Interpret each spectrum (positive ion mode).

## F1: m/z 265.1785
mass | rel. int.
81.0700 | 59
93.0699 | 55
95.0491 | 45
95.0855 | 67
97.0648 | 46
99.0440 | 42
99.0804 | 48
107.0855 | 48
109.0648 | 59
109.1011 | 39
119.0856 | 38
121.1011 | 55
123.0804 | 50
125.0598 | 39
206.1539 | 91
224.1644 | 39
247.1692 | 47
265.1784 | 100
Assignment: Fragments: 109.0648 C7H9O+, 95.0855 C7H11+, 81.0700 C6H9+. Ion formula probably C16H25O3+. (p = 0.77). Retention 3.2 min.

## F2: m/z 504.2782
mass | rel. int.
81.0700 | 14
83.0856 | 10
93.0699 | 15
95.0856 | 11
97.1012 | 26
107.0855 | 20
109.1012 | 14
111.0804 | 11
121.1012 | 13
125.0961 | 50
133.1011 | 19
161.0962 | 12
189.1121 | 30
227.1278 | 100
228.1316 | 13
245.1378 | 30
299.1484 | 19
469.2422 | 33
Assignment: Ion formula probably C24H42NO10+. This scan alone may not settle the call. (p = 0.61). Retention 3.2 min.

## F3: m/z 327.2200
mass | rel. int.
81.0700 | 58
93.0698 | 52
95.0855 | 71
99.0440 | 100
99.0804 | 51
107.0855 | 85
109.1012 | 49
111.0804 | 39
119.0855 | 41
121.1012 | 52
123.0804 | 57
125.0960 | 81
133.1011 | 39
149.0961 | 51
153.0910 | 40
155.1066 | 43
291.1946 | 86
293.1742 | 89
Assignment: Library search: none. Formula: undetermined. By mass alone: 109.1012 C8H13+, 107.0855 C8H11+, 95.0855 C7H11+, 93.0698 C7H9+, 81.0700 C6H9+. Retention 3.2 min.

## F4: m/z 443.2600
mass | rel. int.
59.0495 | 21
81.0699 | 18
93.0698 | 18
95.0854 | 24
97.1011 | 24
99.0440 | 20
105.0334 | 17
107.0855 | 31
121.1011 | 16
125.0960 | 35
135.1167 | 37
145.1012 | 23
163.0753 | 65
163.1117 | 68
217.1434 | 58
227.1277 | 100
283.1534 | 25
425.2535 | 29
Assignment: Ion formula probably C21H40NaO8+. Another ion of the same compound would help confirm this. (p = 0.50). Retention 3.2 min.

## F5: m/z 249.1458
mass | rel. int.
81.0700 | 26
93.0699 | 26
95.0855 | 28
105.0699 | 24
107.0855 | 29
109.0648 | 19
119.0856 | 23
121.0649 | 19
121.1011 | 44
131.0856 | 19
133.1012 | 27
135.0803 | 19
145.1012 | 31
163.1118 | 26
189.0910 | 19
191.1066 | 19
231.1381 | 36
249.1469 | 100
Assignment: Peaks explained: 145.1012 C11H13+, 107.0855 C8H11+. Ion formula probably C13H22NaO3+. (p = 0.56). Retention 3.2 min.

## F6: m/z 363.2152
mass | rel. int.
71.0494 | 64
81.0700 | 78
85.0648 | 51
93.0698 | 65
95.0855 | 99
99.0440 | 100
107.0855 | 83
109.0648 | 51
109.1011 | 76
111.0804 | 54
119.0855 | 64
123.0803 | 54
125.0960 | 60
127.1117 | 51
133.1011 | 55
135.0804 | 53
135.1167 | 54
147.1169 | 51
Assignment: Main product ions: 109.1011 C8H13+, 107.0855 C8H11+, 99.0440 C5H7O2+, 95.0855 C7H11+, 93.0698 C7H9+, 81.0700 C6H9+. Ion formula probably C21H31O5+. (p = 0.74). Retention 3.2 min.

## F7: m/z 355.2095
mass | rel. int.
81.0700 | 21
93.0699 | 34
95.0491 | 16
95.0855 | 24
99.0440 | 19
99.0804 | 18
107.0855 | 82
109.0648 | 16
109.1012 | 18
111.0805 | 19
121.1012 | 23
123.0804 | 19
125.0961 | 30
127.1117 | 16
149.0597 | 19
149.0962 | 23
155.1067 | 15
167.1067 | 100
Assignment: Assigned ions: 167.1067 C10H15O2+, 107.0855 C8H11+. C19H31O6+; most likely C19H30O6 as [M+H]+. No structure assigned. (p = 0.85). Retention 3.3 min.

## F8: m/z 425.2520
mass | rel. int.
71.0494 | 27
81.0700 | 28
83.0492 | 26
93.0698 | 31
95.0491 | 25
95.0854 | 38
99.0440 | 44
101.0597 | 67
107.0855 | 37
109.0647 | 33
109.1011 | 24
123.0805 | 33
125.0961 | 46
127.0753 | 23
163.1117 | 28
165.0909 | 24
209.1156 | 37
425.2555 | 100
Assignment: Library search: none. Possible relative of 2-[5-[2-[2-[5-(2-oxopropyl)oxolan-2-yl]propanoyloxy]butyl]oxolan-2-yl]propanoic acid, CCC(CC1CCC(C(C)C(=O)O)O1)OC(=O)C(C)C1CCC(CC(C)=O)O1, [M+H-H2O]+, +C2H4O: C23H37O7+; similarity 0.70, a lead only. Ranked ion formulas (unconfirmed): C23H37O7+ 0.43. By mass alone: 107.0855 C8H11+, 95.0854 C7H11+, 93.0698 C7H9+, 81.0700 C6H9+, 71.0494 C4H7O+. Retention 3.2 min.

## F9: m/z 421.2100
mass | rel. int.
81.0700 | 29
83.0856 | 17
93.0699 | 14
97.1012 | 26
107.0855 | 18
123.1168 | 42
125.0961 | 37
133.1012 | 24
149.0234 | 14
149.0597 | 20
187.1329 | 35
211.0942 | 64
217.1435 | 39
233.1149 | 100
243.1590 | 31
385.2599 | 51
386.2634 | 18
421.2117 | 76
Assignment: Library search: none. Formula: undetermined. By mass alone: 123.1168 C9H15+, 107.0855 C8H11+, 97.1012 C7H13+, 83.0856 C6H11+, 81.0700 C6H9+. Retention 3.2 min.

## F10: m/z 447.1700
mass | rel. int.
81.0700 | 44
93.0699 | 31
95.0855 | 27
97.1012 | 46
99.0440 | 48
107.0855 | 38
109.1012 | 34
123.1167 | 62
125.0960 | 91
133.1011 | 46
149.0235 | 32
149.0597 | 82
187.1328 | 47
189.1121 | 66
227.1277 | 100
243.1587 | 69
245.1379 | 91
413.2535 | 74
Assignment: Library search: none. Ranked ion formulas (unconfirmed): C16H31O14+ 0.78. If right, neutral C16H30O14, [M+H]+. Assuming C16H31O14+: fragment formulas: 245.1379 C12H21O5+, 227.1277 C12H19O4+. Retention 3.2 min.

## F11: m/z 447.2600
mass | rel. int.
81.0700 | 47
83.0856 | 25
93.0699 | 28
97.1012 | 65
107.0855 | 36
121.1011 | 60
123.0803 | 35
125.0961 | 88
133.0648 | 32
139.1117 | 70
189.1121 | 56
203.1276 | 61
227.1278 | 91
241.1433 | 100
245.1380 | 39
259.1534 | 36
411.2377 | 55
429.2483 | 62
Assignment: Main product ions: 241.1433 C13H21O4+, 227.1278 C12H19O4+, 139.1117 C9H15O+, 97.1012 C7H13+. Ion formula probably C22H39O9+. Retention 3.2 min.

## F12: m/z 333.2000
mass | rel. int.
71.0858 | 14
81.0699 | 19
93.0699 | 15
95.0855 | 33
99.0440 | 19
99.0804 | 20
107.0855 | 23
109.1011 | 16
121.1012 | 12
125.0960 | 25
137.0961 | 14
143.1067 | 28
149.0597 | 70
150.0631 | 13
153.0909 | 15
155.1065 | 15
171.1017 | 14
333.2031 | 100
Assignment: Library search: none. Ranked ion formulas (unconfirmed): C15H29N2O6+ 0.14. By mass alone: 109.1011 C8H13+, 107.0855 C8H11+, 95.0855 C7H11+, 93.0699 C7H9+, 81.0699 C6H9+. Retention 3.3 min.

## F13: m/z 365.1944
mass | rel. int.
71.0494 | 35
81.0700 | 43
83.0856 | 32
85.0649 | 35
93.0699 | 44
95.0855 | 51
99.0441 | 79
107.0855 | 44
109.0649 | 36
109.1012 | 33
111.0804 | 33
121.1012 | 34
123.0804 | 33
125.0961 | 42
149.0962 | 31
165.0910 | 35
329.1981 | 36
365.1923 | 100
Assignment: Ion formula probably C18H30NaO6+. This scan alone may not settle the call. (p = 0.60). Retention 3.2 min.

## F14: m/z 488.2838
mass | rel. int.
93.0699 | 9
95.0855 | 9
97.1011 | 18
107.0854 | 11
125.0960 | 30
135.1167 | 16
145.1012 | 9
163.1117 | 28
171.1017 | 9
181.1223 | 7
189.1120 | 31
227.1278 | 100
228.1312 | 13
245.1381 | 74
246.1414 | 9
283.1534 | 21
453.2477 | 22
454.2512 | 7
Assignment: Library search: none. Ranked ion formulas (unconfirmed): C24H42NO9+ 0.37. Neutral losses: H2O + NH3 to 453.2477. By mass alone: 171.1017 C9H15O3+, 135.1167 C10H15+, 107.0854 C8H11+, 97.1011 C7H13+, 95.0855 C7H11+. Retention 3.3 min.

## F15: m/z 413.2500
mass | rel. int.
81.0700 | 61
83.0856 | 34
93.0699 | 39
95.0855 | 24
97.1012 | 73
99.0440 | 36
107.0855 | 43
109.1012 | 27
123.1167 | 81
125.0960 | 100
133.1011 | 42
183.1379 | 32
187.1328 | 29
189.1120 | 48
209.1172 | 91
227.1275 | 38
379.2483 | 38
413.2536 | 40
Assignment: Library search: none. Ranked ion formulas (unconfirmed): C20H38NaO7+ 0.12. By mass alone: 123.1167 C9H15+, 107.0855 C8H11+, 97.1012 C7H13+, 93.0699 C7H9+, 81.0700 C6H9+. Retention 3.3 min.

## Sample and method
Organism or sample type: Homo sapiens
Acquired on: Q Exactive
This injection: time: day 7; extract: ethanol-water (9:1); material: oral cavity swab; method: C18 reverse phase, positive ESI, Q Exactive
Keywords: SEED, untargeted metabolomics, fecal
